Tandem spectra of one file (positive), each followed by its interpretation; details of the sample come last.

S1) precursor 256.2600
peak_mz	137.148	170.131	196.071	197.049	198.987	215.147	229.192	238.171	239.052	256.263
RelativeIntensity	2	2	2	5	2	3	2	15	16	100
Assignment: Unknown. Retention 10.4 min.

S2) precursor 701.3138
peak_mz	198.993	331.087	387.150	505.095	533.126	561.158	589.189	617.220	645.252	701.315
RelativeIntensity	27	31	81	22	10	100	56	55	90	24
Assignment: Precursor loses C4H8 to 645.252. Formula candidates: C35H50NaO13+ (score 0.62, explains 93%). The first would be C35H50O13 as [M+Na]+. Assuming C35H50NaO13+: fragment formulas: 645.252 C31H42NaO13+, 617.220 C29H38NaO13+, 589.189 C27H34NaO13+, 561.158 C25H30NaO13+, 533.126 C23H26NaO13+, 505.095 C21H22NaO13+, 387.150 C14H27O12+, 331.087 C10H19O12+. Retention 10.5 min.

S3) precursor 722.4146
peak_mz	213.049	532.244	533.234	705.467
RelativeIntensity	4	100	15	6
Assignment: [M+Na]+ of C42H57N3O6; best candidate, uncertain: Antioxidant TH-1790, Cc1cc(C(C)(C)C)c(O)c(C)c1Cn1c(=O)n(Cc2c(C)cc(C(C)(C)C)c(O)c2C)c(=O)n(Cc2c(C)cc(C(C)(C)C)c(O)c2C)c1=O. This scan alone may not settle the call. Estimated probability 0.53. Retention 10.6 min.
Candidates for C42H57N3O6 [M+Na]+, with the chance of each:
  Antioxidant TH-1790, Cc1cc(C(C)(C)C)c(O)c(C)c1Cn1c(=O)n(Cc2c(C)cc(C(C)(C)C)c(O)c2C)c(=O)n(Cc2c(C)cc(C(C)(C)C)c(O)c2C)c1=O 0.53
  CCc1cc(Cn2c(=O)n(Cc3cc(CC)c(O)c(C(C)(C)C)c3)c(=O)n(Cc3cc(CC)c(O)c(C(C)(C)C)c3)c2=O)cc(C(C)(C)C)c1O 0.03
  CC(C)c1cc(Cn2c(=O)n(Cc3cc(C(C)C)c(O)c(C(C)C)c3)c(=O)n(Cc3cc(C(C)C)c(O)c(C(C)C)c3)c2=O)cc(C(C)C)c1O 0.03
  not listed 0.41

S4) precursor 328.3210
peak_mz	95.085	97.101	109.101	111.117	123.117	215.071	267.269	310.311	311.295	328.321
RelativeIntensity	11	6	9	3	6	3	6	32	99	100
label	C7H11+	C7H13+	C8H13+	-	C9H15+	-	C18H35O+	C20H40NO+	C20H39O2+	C20H42NO2+ (precursor)
Assignment: [M+H]+ of C20H41NO2; probably NAE 18:0, CCCCCCCCCCCCCCCCCC(=O)NCCO or a near isomer. Class: Organonitrogen compounds. Estimated probability 0.70. Retention 10.7 min.
Candidates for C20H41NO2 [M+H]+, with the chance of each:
  NAE 18:0, CCCCCCCCCCCCCCCCCC(=O)NCCO 0.70
  not listed 0.30

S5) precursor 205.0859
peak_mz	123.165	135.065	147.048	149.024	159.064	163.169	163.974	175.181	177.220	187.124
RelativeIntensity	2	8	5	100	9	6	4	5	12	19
label	-	-	-	C8H5O3+	-	-	-	-	-	-
Assignment: Tentative composition C12H13O3+. Estimated probability 0.79. Retention 10.8 min.

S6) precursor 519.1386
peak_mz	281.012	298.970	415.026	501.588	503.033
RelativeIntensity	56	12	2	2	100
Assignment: Likely siloxane background ion. This scan alone may not settle the call. Estimated probability 0.93. Retention 11.1 min.

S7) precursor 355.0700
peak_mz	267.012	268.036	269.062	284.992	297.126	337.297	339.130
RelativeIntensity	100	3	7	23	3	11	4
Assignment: Likely siloxane background ion. This scan alone may not settle the call. Estimated probability 0.93. Retention 11.1 min.

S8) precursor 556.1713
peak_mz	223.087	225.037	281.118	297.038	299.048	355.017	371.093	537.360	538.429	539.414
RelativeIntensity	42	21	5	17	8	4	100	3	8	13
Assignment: Likely siloxane background ion. This scan alone may not settle the call. Estimated probability 0.93. Retention 11.2 min.

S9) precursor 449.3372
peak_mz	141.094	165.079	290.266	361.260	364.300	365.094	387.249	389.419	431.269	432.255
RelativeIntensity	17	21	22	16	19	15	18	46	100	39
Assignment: Tentative composition C26H45N2O4+. This scan alone may not settle the call. Much of the strong signal is not assigned to this ion. Retention 11.2 min.

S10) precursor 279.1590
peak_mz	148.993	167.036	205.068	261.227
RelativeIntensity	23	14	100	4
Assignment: The ion is C16H23O4+. This scan alone may not settle the call. Much of the strong signal is not assigned to this ion. Retention 11.4 min.

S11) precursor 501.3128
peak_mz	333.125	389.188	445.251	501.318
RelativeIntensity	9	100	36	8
label	C18H22O4P+	C22H30O4P+	C26H38O4P+	C30H46O4P+ (precursor)
Assignment: C30H46O4P+; most likely C30H45O4P as [M+H]+. No structure assigned. Estimated probability 0.78. Retention 11.5 min.
Candidates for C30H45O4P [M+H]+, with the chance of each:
  CC1c2cc(C(C)(C)C)cc(C(C)(C)C)c2OP(=O)(O)Oc2c1cc(C(C)(C)C)cc2C(C)(C)C 0.22
  Cc1c(C(C)(C)C)cc(C(C)(C)C)c2c1-c1c(C)c(C(C)(C)C)cc(C(C)(C)C)c1OP(=O)(O)O2 0.06
  CC(C)(C)c1cc2c(c(C(C)(C)C)c1)OP(=O)(O)Oc1c(cc(C(C)(C)C)cc1C(C)(C)C)CC2 0.04
  not listed 0.68

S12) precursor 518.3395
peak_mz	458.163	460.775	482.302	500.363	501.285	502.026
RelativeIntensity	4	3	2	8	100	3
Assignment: Tentative composition C30H49NO4P+. This ion alone may not settle the call. Retention 11.5 min.

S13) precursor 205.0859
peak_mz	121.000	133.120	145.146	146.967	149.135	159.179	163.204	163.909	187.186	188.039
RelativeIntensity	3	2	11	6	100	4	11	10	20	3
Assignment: Tentative composition C12H13O3+. Much of the strong signal is not assigned to this ion. Retention 11.6 min.

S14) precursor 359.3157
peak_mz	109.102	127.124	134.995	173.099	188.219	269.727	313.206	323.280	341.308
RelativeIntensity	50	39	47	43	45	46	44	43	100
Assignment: Tentative composition C21H43O4+. Retention 11.6 min.

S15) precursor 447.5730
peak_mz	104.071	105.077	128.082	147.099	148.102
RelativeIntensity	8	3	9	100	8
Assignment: Small ions: 128.082 C5H10N3O+, 104.071 C4H10NO2+. Retention 11.7 min.

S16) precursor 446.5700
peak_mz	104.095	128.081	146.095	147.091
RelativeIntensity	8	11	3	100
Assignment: Likely siloxane background ion. This scan alone may not settle the call. Estimated probability 0.93. Retention 11.7 min.

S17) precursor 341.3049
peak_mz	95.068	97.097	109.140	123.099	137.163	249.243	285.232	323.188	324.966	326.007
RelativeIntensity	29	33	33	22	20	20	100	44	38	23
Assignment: The ion is C21H41O3+. This scan alone may not settle the call. Retention 11.8 min.

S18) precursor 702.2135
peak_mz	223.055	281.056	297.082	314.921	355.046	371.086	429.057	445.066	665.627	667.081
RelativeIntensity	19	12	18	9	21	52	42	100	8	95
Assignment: Likely siloxane background ion. This scan alone may not settle the call. Estimated probability 0.93. Retention 11.8 min.

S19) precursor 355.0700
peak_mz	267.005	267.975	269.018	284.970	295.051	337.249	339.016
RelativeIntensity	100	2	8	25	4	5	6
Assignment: Likely siloxane background ion. This scan alone may not settle the call. Estimated probability 0.93. Retention 11.9 min.

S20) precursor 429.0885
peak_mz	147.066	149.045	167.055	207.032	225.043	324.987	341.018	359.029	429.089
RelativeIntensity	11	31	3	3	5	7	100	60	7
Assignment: Likely siloxane background ion. Estimated probability 0.95. Retention 11.9 min.

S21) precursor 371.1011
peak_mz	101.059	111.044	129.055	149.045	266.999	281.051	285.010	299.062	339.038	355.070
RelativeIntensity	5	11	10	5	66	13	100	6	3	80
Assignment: Small ions: 149.045 C5H9O5+, 129.055 C6H9O3+, 111.044 C6H7O2+, 101.059 C5H9O2+. Retention 11.9 min.

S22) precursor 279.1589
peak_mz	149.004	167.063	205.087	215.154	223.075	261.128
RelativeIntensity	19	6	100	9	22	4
label	-	-	C12H13O3+	-	-	-
Assignment: Tentative composition C16H23O4+. Estimated probability 0.83. Retention 12.1 min.

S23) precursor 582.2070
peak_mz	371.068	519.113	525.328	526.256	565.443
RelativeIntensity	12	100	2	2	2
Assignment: Likely siloxane background ion. This scan alone may not settle the call. Estimated probability 0.93. Retention 12.1 min.

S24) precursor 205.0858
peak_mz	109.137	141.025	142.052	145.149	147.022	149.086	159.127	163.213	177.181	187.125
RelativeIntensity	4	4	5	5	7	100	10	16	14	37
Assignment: Tentative composition C12H13O3+. This scan alone may not settle the call. Much of the strong signal is not assigned to this ion. Retention 12.2 min.

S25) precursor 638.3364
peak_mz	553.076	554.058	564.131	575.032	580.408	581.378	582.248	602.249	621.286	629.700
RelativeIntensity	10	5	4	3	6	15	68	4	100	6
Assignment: Tentative composition C33H54NO7P2+. This ion alone may not settle the call. Much of the strong signal is not assigned to this ion. Retention 12.2 min.

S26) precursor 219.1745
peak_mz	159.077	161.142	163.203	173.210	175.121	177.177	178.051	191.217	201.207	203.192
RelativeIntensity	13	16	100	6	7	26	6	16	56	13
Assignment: Tentative composition C15H23O+. This scan alone may not settle the call. Much of the strong signal is not assigned to this ion. Retention 12.5 min.

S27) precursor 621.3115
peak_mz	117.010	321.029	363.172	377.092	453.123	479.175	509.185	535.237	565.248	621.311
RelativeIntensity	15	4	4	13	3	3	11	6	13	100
label	-	C11H15O7P2+	C20H28O4P+	C15H23O7P2+	C21H27O7P2+	C24H33O6P2+	C25H35O7P2+	C28H41O6P2+	C29H43O7P2+	C33H51O7P2+ (precursor)
Assignment: Tentative composition C33H51O7P2+. This scan alone may not settle the call. Estimated probability 0.72. Retention 12.9 min.
Candidates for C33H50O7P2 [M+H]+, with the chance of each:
  CC(C)(C)c1ccc(OP2OCC3(CO2)COP(=O)(Oc2ccc(C(C)(C)C)cc2C(C)(C)C)OC3)c(C(C)(C)C)c1 0.22
  not listed 0.78

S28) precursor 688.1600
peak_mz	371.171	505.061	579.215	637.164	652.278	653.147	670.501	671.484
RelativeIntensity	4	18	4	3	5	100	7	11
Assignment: Likely siloxane background ion. This scan alone may not settle the call. Estimated probability 0.93. Retention 13.0 min.

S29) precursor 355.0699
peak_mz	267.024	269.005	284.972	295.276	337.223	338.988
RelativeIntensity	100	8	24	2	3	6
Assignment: Likely siloxane background ion. This scan alone may not settle the call. Estimated probability 0.93. Retention 13.1 min.

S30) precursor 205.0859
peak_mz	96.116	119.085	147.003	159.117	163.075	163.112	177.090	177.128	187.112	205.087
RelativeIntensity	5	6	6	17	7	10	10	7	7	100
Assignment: Tentative composition C12H13O3+. This scan alone may not settle the call. Retention 13.1 min.

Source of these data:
Source: Homo sapiens
Mass spectrometer: LTQ Velos ETD
Method: LC-MS/MS lipidomics, positive mode
Clinical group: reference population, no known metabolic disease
Material: cerebrospinal fluid
Title: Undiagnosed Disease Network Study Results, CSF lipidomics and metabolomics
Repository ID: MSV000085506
